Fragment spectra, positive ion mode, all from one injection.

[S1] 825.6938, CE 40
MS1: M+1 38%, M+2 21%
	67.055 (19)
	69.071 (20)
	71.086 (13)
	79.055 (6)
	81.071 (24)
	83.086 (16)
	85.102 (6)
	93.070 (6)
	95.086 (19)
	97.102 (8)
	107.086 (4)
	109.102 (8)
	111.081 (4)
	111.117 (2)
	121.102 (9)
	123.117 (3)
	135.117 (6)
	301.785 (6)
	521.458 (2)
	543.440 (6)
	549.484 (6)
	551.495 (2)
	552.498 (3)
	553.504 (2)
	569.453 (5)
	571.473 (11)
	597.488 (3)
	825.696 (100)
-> C51H94NaO6+; most likely C51H94O6 as [M+Na]+. No structure assigned. Class: Glycerolipids. Estimated probability 0.90. Eluted at 10.2 min.

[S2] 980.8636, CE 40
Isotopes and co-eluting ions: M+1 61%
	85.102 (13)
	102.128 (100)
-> Tentative composition C63H114NO6+. Estimated probability 0.81. Eluted at 10.0 min.

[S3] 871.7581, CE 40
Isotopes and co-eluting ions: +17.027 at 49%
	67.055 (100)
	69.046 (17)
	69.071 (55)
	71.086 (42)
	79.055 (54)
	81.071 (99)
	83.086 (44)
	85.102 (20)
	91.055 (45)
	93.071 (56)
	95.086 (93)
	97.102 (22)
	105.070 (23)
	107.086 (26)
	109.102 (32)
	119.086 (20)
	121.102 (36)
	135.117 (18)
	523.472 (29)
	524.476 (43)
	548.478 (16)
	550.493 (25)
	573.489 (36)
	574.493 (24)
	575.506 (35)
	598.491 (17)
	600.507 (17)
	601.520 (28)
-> Tentative composition C55H100NO6+. Eluted at 10.2 min.

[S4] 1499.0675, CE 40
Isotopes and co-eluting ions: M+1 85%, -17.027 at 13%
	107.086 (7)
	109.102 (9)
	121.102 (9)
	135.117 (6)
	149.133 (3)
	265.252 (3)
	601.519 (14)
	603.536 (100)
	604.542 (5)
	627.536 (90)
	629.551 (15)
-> The ion is C83H154NO17P2+. Some main peaks are unassigned, so the spectrum may be mixed. Eluted at 10.1 min.

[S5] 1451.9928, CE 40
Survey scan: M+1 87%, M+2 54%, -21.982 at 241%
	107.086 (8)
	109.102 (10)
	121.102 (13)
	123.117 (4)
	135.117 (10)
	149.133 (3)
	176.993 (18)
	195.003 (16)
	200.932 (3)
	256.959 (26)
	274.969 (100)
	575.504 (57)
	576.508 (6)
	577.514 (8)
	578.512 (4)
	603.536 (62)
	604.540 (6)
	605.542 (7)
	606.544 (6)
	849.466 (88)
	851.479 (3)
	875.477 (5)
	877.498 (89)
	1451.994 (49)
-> Peaks explained: 195.003 C3H9NaO6P+, 176.993 C3H7NaO5P+, 135.117 C10H15+, 121.102 C9H13+. C79H146NaO17P2+; most likely C79H146O17P2 as [M+Na]+. No structure assigned. Some main peaks are unassigned, so the spectrum may be mixed. Eluted at 10.0 min.

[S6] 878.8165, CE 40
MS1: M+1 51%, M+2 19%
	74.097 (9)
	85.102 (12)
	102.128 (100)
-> Tentative composition C55H108NO6+. Estimated probability 0.76. Eluted at 10.1 min.

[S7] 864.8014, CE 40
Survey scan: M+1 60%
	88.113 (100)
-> Tentative composition C54H106NO6+. Estimated probability 0.79. Eluted at 10.1 min.

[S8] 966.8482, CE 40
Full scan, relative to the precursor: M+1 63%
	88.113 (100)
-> Tentative composition C62H112NO6+. Estimated probability 0.83. Eluted at 10.0 min.

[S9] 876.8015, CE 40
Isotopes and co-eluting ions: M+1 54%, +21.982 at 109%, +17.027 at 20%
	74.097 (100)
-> Tentative composition C55H106NO6+. This scan alone may not settle the call. Estimated probability 0.90. Eluted at 10.1 min.

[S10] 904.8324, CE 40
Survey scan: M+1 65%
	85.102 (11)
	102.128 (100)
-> Tentative composition C57H110NO6+. Estimated probability 0.86. Eluted at 10.1 min.

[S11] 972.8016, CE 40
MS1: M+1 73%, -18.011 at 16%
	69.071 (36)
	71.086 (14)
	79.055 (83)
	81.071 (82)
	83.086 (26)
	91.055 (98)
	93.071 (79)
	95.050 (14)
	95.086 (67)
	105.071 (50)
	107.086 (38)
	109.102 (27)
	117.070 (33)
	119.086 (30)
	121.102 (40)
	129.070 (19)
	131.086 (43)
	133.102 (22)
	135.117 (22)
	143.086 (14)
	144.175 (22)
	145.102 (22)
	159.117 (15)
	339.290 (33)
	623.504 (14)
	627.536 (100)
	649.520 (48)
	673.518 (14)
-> Main product ions: 105.071 C8H9+, 95.086 C7H11+, 93.071 C7H9+, 91.055 C7H7+, 81.071 C6H9+, 79.055 C6H7+. The ion is C63H106NO6+. Class: Glycerolipids. Estimated probability 1.00. Eluted at 10.1 min.

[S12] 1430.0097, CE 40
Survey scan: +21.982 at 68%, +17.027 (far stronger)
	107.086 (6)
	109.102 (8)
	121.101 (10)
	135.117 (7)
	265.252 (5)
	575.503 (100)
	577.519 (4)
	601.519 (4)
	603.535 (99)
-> Peaks explained: 135.117 C10H15+, 121.101 C9H13+, 109.102 C8H13+. The ion is C79H147O17P2+. Some main peaks are unassigned, so the spectrum may be mixed. Eluted at 10.0 min.

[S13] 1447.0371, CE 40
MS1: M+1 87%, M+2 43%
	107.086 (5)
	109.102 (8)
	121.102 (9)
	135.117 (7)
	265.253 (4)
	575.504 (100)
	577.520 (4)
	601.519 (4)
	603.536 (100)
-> Main product ions: 135.117 C10H15+, 121.102 C9H13+, 109.102 C8H13+. The ion is C79H150NO17P2+. Some main peaks are unassigned, so the spectrum may be mixed. Eluted at 10.0 min.

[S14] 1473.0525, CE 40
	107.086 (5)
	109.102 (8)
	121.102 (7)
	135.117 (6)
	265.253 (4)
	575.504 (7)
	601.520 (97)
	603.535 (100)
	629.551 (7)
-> The ion is C81H152NO17P2+. Some main peaks are unassigned, so the spectrum may be mixed. Eluted at 10.1 min.

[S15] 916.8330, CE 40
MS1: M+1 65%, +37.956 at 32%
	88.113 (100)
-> Tentative composition C58H110NO6+. Estimated probability 0.83. Eluted at 10.2 min.

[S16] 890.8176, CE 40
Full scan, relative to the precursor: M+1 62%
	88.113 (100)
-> Tentative composition C56H108NO6+. Estimated probability 0.90. Eluted at 10.1 min.

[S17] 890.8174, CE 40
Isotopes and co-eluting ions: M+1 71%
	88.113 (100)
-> The ion is C56H108NO6+. Estimated probability 0.91. Eluted at 10.2 min.

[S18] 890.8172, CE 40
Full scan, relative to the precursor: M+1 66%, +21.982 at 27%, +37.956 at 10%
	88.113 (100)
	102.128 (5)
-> Tentative composition C56H108NO6+. Estimated probability 0.89. Eluted at 10.0 min.

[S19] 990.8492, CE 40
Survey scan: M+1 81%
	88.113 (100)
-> Tentative composition C64H112NO6+. Estimated probability 0.83. Eluted at 10.0 min.

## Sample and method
Organism or sample type: Homo sapiens
MS platform: Thermo Q Exactive HF hybrid Orbitrap
Run details: treatment: mock infection (DMEM only); time: 4 days; material: A549 cells; strain: A549
Dataset: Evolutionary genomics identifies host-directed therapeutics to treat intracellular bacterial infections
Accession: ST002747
